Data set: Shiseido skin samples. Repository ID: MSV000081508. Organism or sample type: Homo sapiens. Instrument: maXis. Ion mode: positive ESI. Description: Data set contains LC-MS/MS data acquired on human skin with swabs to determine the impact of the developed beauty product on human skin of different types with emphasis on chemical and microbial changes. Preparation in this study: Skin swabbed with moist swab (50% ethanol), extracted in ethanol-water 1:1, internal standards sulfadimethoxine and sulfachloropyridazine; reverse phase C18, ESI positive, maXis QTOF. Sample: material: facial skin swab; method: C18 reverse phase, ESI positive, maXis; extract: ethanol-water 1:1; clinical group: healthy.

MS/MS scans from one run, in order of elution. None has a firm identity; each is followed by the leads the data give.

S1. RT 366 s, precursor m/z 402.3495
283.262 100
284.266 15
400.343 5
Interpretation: Formula candidates: C23H49NO2P+ 0.08.

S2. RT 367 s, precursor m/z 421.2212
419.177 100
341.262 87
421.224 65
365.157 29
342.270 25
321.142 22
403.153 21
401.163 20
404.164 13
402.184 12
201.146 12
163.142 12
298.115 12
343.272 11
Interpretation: Tentative composition C18H38NaO7S+. A better scan would help confirm this. Some main peaks are unassigned, so the spectrum may be mixed.

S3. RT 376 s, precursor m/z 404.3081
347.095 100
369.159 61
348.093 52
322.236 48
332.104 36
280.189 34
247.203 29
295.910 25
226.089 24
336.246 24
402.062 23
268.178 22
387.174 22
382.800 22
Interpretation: Losses from the precursor: C5H8 to 336.246.

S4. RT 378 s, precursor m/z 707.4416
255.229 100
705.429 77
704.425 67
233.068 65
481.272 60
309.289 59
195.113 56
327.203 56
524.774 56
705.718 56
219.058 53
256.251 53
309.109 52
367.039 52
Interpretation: Tentative composition C38H64N2O8P+. This ion alone may not settle the call.

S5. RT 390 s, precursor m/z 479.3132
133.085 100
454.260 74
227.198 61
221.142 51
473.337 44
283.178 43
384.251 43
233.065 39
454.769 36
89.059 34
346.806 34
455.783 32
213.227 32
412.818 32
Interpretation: By mass alone: 89.059 C4H9O2+. Often a marker: 89.059 (polyethylene glycol unit); isomers are possible.

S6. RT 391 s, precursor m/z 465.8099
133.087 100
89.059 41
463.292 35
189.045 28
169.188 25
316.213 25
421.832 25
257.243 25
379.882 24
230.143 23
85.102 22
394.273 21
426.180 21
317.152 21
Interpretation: By mass alone: 89.059 C4H9O2+, 85.102 C6H13+. Often a marker: 89.059 (polyethylene glycol unit); isomers are possible.

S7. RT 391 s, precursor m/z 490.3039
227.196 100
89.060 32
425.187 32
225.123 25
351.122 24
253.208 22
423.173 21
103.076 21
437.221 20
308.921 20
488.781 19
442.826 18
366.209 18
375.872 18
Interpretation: By mass alone: 89.060 C4H9O2+. Often a marker: 89.060 (polyethylene glycol unit); isomers are possible.

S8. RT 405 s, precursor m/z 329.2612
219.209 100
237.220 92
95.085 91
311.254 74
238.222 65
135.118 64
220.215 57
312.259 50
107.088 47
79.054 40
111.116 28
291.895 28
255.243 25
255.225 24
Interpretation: By mass alone: 135.118 C10H15+, 111.116 C8H15+. Formula candidates: C21H33N2O+ 0.25.

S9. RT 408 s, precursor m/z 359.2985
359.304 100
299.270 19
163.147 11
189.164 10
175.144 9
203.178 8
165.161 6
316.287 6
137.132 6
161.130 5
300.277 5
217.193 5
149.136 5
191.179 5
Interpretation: Formula candidates: C24H39O2+ 0.13.

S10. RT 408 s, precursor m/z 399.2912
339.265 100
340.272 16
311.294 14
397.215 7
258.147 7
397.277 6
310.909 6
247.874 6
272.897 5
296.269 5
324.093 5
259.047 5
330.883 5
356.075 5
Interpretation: Tentative composition C24H40NaO3+. This ion alone may not settle the call.
Peak formulas, by exact mass: 339.265: C22H36NaO+ (C2H4O2 lost); 311.294: C20H39O2+ (C4HNaO lost)

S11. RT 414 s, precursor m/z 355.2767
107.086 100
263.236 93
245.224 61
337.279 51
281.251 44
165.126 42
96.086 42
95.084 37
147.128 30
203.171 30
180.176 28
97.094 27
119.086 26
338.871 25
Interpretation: Formula candidates: C23H35N2O+ 0.08.

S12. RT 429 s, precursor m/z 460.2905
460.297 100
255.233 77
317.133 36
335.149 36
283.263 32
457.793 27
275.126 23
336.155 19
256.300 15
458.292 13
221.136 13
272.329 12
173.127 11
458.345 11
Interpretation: Unknown.

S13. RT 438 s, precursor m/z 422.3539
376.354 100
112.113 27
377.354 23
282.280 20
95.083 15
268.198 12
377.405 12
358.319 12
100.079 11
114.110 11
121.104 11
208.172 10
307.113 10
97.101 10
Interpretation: By mass alone: 112.113 C7H14N+, 97.101 C7H13+.

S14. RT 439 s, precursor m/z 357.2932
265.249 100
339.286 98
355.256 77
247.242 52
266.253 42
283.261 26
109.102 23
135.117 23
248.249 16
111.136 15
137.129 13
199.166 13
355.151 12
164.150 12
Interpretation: By mass alone: 109.102 C8H13+.

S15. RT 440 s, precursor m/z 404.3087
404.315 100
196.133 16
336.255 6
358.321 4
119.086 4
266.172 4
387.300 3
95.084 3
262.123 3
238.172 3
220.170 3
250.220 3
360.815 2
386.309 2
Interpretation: No annotation.

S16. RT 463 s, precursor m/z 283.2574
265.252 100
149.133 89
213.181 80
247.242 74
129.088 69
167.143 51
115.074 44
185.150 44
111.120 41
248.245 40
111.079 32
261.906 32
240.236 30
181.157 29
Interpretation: No annotation.

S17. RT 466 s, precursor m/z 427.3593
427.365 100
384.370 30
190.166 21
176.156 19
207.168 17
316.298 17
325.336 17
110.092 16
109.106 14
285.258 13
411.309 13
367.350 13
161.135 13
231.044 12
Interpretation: No confident match or formula.

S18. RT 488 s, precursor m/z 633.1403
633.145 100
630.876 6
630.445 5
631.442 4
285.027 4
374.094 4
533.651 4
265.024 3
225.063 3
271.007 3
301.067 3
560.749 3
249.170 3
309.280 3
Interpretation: Tentative composition C27H30NaO16+. A better scan would help confirm this.

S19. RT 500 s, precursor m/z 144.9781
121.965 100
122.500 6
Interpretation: Likely inorganic or metal-containing ion. A better scan would help confirm this.

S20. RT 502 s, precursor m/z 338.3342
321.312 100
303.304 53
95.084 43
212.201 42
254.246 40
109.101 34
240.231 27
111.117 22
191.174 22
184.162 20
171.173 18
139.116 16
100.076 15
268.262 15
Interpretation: By mass alone: 111.117 C8H15+.

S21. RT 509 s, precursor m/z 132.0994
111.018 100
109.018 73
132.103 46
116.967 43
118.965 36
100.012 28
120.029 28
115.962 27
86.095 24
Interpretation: C6H14NO2+; most likely C6H13NO2 as [M+H]+. No structure assigned. Some main peaks are unassigned, so the spectrum may be mixed.

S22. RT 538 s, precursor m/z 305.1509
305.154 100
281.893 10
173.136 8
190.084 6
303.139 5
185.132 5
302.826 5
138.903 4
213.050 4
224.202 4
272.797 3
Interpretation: Tentative composition C19H22NaO2+. This ion alone may not settle the call.

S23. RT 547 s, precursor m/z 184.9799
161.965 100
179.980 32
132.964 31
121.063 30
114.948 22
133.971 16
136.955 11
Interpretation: Likely inorganic or metal-containing ion.

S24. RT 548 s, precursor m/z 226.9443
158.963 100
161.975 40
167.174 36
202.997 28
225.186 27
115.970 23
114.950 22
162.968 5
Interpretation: Likely inorganic or metal-containing ion. A better scan would help confirm this.

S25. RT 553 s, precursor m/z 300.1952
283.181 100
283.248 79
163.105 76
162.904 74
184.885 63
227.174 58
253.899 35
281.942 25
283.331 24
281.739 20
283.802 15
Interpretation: Tentative composition C19H26NO2+. A better scan would help confirm this. Some main peaks are unassigned, so the spectrum may be mixed.

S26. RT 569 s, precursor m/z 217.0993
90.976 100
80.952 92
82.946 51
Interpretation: Likely inorganic or metal-containing ion. A better scan would help confirm this.

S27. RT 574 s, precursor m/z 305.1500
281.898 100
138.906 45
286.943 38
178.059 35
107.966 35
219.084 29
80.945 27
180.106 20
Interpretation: Tentative composition C16H22ClN4+. A better scan would help confirm this.

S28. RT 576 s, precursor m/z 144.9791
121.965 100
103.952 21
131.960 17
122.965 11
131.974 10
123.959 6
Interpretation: Likely inorganic or metal-containing ion. A better scan would help confirm this.

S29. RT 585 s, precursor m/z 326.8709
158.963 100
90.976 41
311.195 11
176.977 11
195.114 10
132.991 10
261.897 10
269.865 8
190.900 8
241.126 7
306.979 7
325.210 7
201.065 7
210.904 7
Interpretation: Likely inorganic or metal-containing ion. A better scan would help confirm this.
